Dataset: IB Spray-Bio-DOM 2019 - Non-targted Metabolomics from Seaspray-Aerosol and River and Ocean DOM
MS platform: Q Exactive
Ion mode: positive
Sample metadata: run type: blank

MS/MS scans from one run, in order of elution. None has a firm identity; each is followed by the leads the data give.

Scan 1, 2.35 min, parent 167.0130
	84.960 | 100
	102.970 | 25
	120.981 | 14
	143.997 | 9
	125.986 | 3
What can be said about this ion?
Reads as inorganic or metal-containing ion. Confidence 0.80.

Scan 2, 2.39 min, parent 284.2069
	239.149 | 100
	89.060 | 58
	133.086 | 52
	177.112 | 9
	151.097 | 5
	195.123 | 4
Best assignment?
Tentatively 3,6,9,12,15-Pentaoxaheptadecan-1-ol, CCOCCOCCOCCOCCOCCO (C12H26O6, [M+NH4]+). Confidence 0.55.
Chance of each structure for C12H26O6 [M+NH4]+: 55% 3,6,9,12,15-Pentaoxaheptadecan-1-ol, CCOCCOCCOCCOCCOCCO | 45% other
Peak formulas, by exact mass: 89.060: C4H9O2+ | 133.086: C6H13O3+ | 151.097: C6H15O4+ | 195.123: C8H19O5+ | 239.149: C10H23O6+

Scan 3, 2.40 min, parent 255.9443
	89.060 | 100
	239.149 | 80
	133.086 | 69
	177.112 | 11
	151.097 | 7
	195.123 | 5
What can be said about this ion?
Reads as inorganic or metal-containing ion. A better scan would help confirm this. Confidence 0.78.

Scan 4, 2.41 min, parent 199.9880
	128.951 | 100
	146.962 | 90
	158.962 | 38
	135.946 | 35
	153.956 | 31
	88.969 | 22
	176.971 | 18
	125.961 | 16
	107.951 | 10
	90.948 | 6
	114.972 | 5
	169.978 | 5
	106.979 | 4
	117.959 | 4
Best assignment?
Reads as inorganic or metal-containing ion. Confidence 0.80.

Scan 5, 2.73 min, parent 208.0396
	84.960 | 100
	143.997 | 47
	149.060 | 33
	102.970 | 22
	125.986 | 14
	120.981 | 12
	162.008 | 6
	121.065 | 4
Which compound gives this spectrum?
Likely calcium adduct ion: CaC7H10N3O2+. Confidence 0.80.

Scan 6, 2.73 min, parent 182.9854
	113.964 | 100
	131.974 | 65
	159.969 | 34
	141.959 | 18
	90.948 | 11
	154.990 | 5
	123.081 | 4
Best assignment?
Reads as inorganic or metal-containing ion. A better scan would help confirm this. Confidence 0.78.

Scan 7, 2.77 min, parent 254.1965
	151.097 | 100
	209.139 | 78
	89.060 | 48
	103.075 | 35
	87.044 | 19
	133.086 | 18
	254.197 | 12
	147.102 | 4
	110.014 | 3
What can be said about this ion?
Tentative composition C11H28NO5+. Confidence 0.69.
Peak formulas, by exact mass: 87.044: C4H7O2+ | 89.060: C4H9O2+ | 103.075: C5H11O2+ | 133.086: C6H13O3+ | 151.097: C6H15O4+ | 209.139: C9H21O5+ | 254.197: C11H28NO5+ (precursor)

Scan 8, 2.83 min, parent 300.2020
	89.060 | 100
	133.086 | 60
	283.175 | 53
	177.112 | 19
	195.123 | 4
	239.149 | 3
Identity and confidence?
[M+NH4]+ of C12H26O7, probably Hexaethylene glycol, OCCOCCOCCOCCOCCOCCO. Likely class: Organooxygen compounds. Confidence 0.77.
Chance of each structure for C12H26O7 [M+NH4]+: 77% Hexaethylene glycol, OCCOCCOCCOCCOCCOCCO | 23% other
Peak formulas, by exact mass: 89.060: C4H9O2+ (*CCOCCO) | 133.086: C6H13O3+ (*CCOCCOCCO) | 283.175: C12H27O7+

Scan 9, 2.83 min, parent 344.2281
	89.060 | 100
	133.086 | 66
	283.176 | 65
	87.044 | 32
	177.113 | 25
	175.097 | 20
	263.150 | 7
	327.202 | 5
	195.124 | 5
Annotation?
[M+NH4]+ of C14H30O8, probably heptaethylene glycol, OCCOCCOCCOCCOCCOCCOCCO. Confidence 0.79.
Chance of each structure for C14H30O8 [M+NH4]+: 79% heptaethylene glycol, OCCOCCOCCOCCOCCOCCOCCO | 21% other
Peak formulas, by exact mass: 87.044: C4H7O2+ | 89.060: C4H9O2+ (*CCOCCO) | 133.086: C6H13O3+ (*CCOCCOCCO) | 175.097: C8H15O4+ | 177.113: C8H17O4+ (*CCOCCOCCOCCO) | 195.124: C8H19O5+ (*OCCOCCOCCOCCO) | 263.150: C12H23O6+ | 283.176: C12H27O7+ (*OCCOCCOCCOCCOCCOCCO) | 327.202: C14H31O8+

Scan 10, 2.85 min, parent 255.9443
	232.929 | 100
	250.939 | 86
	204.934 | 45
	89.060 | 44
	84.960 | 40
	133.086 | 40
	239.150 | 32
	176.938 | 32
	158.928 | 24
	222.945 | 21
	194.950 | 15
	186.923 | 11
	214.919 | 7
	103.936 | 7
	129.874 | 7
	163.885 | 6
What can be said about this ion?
Reads as inorganic or metal-containing ion. Confidence 0.80.

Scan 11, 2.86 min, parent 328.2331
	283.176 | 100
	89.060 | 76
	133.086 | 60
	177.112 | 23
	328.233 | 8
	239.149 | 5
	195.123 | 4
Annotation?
Tentatively CCOCCOCCOCCOCCOCCOCCO (C14H30O7, [M+NH4]+). Confidence 0.63.
Chance of each structure for C14H30O7 [M+NH4]+: 63% CCOCCOCCOCCOCCOCCOCCO | 37% other
Peak formulas, by exact mass: 89.060: C4H9O2+ | 133.086: C6H13O3+ | 177.112: C8H17O4+ | 195.123: C8H19O5+ | 239.149: C10H23O6+ | 283.176: C12H27O7+ | 328.233: C14H34NO7+ (precursor)

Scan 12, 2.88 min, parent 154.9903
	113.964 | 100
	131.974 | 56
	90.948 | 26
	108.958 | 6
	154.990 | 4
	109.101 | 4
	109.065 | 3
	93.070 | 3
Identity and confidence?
Likely iron adduct ion: FeC4H7N2O+. Confidence 0.92.

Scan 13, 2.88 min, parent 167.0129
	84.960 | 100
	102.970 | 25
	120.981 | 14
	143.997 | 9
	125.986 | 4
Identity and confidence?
Reads as inorganic or metal-containing ion. Confidence 0.80.

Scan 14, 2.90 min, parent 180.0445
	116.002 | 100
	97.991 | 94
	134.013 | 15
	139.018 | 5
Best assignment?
Likely calcium adduct ion: CaC6H10N3O+. Confidence 0.90.

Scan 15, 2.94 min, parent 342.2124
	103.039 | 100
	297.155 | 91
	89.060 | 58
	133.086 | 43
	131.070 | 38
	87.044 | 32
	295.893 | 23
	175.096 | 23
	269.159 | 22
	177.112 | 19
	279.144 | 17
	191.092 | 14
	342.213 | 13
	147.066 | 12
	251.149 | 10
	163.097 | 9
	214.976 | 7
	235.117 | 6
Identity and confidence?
Tentatively CCOC(=O)COCCOCCOCCOCCOCCO or a related isomer (C14H28O8, [M+NH4]+). Confidence 0.51.
Chance of each structure for C14H28O8 [M+NH4]+: 42% CCOC(=O)COCCOCCOCCOCCOCCO | 58% other
Peak formulas, by exact mass: 87.044: C4H7O2+ | 89.060: C4H9O2+ | 103.039: C4H7O3+ | 131.070: C6H11O3+ | 133.086: C6H13O3+ | 147.066: C6H11O4+ | 163.097: C7H15O4+ | 175.096: C8H15O4+ | 177.112: C8H17O4+ | 251.149: C11H23O6+ | 269.159: C11H25O7+ | 279.144: C12H23O7+ | 297.155: C12H25O8+ | 342.213: C14H32NO8+ (precursor)

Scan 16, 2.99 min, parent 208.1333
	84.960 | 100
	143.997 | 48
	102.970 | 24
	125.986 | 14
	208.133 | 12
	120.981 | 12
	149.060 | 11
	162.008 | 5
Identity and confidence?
Tentative composition C12H18NO2+. Much of the strong signal is not assigned to this ion.

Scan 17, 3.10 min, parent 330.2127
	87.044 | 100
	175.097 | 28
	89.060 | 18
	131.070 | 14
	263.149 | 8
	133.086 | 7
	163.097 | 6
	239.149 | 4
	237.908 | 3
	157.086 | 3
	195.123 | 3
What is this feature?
Likely formula C13H28O8 ([M+NH4]+, ion C13H32NO8+). Likely class: Organooxygen compounds. Confidence 0.81.
Chance of each structure for C13H28O8 [M+NH4]+: 6% OCCOCCOCCOCCOCCOCC(O)CO | 5% COC(O)COCCOCCOCCOCCOCCO | 89% other
Peak formulas, by exact mass: 87.044: C4H7O2+ | 89.060: C4H9O2+ | 131.070: C6H11O3+ | 133.086: C6H13O3+ | 163.097: C7H15O4+ | 175.097: C8H15O4+ | 263.149: C12H23O6+

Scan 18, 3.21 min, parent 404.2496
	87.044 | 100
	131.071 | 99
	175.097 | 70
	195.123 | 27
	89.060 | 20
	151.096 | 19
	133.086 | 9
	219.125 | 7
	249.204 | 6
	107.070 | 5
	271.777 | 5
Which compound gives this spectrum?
Tentative composition C16H38NO10+. Confidence 0.64.
Peak formulas, by exact mass: 87.044: C4H7O2+ | 89.060: C4H9O2+ | 107.070: C4H11O3+ | 131.071: C6H11O3+ | 133.086: C6H13O3+ | 151.096: C6H15O4+ | 175.097: C8H15O4+ | 195.123: C8H19O5+

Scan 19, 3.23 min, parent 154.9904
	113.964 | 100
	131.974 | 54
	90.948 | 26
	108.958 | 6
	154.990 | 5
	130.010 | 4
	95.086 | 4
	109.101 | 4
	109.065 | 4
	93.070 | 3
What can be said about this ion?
Likely iron adduct ion: FeC4H7N2O+. Confidence 0.92.

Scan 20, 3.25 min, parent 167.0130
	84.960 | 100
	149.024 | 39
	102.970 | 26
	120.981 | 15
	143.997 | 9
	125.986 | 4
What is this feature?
Reads as inorganic or metal-containing ion. Confidence 0.80.

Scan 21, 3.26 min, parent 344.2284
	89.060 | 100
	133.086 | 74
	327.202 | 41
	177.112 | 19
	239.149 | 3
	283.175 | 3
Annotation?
Tentatively heptaethylene glycol, OCCOCCOCCOCCOCCOCCOCCO (C14H30O8, [M+NH4]+). Confidence 0.56.
Chance of each structure for C14H30O8 [M+NH4]+: 56% heptaethylene glycol, OCCOCCOCCOCCOCCOCCOCCO | 44% other
Peak formulas, by exact mass: 89.060: C4H9O2+ | 133.086: C6H13O3+ | 177.112: C8H17O4+ | 327.202: C14H31O8+

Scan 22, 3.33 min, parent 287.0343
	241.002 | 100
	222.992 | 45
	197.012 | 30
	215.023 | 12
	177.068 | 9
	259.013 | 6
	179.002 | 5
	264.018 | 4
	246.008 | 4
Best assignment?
Reads as metal adduct ion. Confidence 0.58.

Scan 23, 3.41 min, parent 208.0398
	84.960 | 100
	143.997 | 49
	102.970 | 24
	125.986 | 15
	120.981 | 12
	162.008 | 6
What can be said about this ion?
Likely calcium adduct ion: CaC7H10N3O2+. Confidence 0.80.

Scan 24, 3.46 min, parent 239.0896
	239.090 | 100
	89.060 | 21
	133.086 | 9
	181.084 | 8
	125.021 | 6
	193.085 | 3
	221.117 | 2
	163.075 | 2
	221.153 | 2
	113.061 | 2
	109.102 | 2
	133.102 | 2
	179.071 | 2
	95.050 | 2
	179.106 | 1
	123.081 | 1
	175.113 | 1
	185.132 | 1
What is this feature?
Likely formula C10H16O5 ([M+Na]+, ion C10H16NaO5+). A better scan would help confirm this. Confidence 0.75.
Peak formulas, by exact mass: 89.060: C4H9O2+ | 95.050: C6H7O+ | 109.102: C8H13+ | 113.061: C6H9O2+ | 123.081: C8H11O+ | 125.021: C4H6NaO3+ | 133.086: C6H13O3+ | 163.075: C10H11O2+ | 179.071: C10H11O3+ | 181.084: C8H14NaO3+ | 193.085: C9H14NaO3+ | 239.090: C10H16NaO5+ (precursor)

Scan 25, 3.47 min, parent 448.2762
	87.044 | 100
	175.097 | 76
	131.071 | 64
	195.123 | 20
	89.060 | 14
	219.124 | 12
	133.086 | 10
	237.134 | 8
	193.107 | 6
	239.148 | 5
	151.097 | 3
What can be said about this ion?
Tentative composition C18H42NO11+. Confidence 0.58.
Peak formulas, by exact mass: 87.044: C4H7O2+ | 89.060: C4H9O2+ | 131.071: C6H11O3+ | 133.086: C6H13O3+ | 175.097: C8H15O4+ | 193.107: C8H17O5+ | 195.123: C8H19O5+ | 219.124: C10H19O5+ | 237.134: C10H21O6+
